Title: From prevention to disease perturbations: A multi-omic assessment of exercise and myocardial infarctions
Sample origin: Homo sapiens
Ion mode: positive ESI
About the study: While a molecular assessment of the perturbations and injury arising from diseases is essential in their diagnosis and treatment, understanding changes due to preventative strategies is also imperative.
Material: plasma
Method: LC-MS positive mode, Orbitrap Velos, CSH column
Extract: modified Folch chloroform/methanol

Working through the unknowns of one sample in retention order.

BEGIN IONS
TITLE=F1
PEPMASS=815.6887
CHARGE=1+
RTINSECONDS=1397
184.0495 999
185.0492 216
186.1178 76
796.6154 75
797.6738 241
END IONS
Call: A weak lead: SM 42:2;O2, C47H93N2O6P, [M+H]+. The selected precursor is its M+2 isotope peak.

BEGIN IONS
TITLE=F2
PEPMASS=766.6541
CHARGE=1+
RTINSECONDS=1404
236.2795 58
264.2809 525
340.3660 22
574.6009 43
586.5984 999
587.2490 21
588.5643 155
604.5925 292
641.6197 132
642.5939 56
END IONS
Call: Ion formula C46H88NO7+; adduct and structure open. A better scan would help confirm this.

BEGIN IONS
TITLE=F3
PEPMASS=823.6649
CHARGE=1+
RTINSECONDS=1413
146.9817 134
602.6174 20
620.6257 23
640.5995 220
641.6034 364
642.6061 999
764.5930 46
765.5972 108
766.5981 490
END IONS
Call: Likely formula C46H93N2O6P ([M+Na]+, ion C46H93N2NaO6P+). Class: Sphingolipids. A better scan would help confirm this.

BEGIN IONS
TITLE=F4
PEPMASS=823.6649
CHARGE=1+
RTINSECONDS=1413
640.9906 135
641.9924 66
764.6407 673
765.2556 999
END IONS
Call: Ion formula C46H93N2NaO6P+; adduct and structure open. A better scan would help confirm this. Much of the strong signal is not assigned to this ion.

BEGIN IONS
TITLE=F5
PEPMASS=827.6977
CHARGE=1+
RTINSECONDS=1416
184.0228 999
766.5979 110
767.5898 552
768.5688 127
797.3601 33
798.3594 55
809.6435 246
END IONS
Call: Tentative composition C48H96N2O6P+. A better scan would help confirm this. Much of the strong signal is not assigned to this ion.

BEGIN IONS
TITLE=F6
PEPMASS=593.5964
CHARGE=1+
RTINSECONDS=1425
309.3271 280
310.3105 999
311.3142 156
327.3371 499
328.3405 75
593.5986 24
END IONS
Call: Likely CCCCCCCCCCCCCCCCCC(=O)NCCNC(=O)CCCCCCCCCCCCCCCCC or a close isomer (C38H76N2O2, [M+H]+). Class: Fatty Acyls.
Chance of each structure for C38H76N2O2 [M+H]+: 0.75 CCCCCCCCCCCCCCCCCC(=O)NCCNC(=O)CCCCCCCCCCCCCCCCC; 0.25 none of these

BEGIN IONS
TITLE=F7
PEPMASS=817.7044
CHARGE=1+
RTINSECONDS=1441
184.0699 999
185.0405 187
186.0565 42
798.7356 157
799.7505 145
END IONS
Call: Tentative composition C47H96N2O6P+. The selected precursor is its M+2 isotope peak.

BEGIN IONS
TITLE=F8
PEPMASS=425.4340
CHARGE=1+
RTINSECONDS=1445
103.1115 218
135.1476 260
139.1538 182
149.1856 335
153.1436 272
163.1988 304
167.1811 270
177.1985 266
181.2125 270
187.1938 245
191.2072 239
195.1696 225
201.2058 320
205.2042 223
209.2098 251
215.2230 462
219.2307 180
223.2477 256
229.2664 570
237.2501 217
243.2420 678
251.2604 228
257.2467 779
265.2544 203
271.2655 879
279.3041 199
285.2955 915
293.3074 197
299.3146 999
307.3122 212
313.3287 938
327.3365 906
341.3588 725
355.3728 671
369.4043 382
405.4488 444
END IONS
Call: Tentative composition C28H57O2+. Much of the strong signal is not assigned to this ion.

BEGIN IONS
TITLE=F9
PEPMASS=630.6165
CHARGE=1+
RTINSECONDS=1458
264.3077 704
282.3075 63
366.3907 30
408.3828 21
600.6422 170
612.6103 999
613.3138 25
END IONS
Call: Likely formula C42H81NO3 ([M+H-H2O]+, ion C42H80NO2+). A better scan would help confirm this.

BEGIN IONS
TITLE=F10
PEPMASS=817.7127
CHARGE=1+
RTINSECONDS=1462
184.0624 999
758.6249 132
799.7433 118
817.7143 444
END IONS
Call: Tentative composition C47H98N2O6P+. A better scan would help confirm this.

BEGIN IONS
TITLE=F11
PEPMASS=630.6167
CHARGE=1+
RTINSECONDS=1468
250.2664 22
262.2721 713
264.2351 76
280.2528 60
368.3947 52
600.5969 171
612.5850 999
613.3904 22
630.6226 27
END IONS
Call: A weak lead: Cer 42:2;O2, C42H81NO3, [M+H-H2O]+. A better scan would help confirm this.

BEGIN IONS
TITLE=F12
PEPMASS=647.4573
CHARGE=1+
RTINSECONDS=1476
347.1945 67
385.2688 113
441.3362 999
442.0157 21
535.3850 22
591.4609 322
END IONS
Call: Ion formula C42H64O3P+; adduct and structure open. A better scan would help confirm this.

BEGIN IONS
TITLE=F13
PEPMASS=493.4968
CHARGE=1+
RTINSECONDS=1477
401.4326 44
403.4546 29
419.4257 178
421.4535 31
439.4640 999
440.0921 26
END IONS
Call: Tentative composition C33H65O2+. A better scan would help confirm this.

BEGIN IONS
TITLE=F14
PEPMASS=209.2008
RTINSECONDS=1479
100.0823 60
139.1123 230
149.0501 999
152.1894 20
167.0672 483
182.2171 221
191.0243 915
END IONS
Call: Ion formula C13H25N2+; adduct and structure open. A better scan would help confirm this. Much of the strong signal is not assigned to this ion.

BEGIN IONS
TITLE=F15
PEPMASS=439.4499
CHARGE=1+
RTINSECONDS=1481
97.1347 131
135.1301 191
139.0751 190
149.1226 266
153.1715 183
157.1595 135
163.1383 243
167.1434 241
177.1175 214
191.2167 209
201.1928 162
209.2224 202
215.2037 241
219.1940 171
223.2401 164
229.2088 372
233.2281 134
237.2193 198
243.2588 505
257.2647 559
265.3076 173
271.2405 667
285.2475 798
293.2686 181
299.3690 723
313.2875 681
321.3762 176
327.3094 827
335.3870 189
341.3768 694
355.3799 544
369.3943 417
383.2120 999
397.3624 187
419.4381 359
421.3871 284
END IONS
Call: Ion formula C29H59O2+; adduct and structure open. A better scan would help confirm this. Much of the strong signal is not assigned to this ion.

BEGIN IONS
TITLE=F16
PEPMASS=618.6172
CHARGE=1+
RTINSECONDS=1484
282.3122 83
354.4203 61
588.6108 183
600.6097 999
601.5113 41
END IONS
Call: Neutral losses: H2O to 600.6097. A weak lead: Cer 41:1;O2, C41H81NO3, [M+H-H2O]+. A better scan would help confirm this.
